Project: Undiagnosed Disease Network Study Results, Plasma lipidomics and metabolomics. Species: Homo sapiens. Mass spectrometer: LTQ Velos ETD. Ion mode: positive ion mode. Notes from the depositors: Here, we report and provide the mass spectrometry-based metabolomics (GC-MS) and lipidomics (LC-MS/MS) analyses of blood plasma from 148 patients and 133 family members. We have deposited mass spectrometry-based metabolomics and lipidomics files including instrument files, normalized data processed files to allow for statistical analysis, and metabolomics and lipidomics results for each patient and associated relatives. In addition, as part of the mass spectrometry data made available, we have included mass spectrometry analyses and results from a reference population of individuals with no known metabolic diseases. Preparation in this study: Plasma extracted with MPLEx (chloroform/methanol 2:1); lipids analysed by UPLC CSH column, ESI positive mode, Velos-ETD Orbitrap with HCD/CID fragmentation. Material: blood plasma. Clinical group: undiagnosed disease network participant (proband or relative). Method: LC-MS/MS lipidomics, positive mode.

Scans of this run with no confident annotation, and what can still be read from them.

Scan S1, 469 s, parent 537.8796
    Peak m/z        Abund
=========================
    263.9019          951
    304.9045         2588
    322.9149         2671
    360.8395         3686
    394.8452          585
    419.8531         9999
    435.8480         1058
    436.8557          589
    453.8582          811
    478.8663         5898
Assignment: Likely inorganic or metal-containing ion.

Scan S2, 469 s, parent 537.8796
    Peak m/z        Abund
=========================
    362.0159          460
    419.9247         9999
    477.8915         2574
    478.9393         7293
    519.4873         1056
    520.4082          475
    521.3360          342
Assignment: Likely inorganic or metal-containing ion. This scan alone may not settle the call.

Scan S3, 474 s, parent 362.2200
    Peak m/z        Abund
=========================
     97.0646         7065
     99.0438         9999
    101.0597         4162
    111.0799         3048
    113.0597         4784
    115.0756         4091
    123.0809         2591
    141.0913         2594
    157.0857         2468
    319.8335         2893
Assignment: Fragments with one fitting formula: 141.0913 C8H13O2+, 123.0809 C8H11O+, 115.0756 C6H11O2+, 113.0597 C6H9O2+, 101.0597 C5H9O2+.
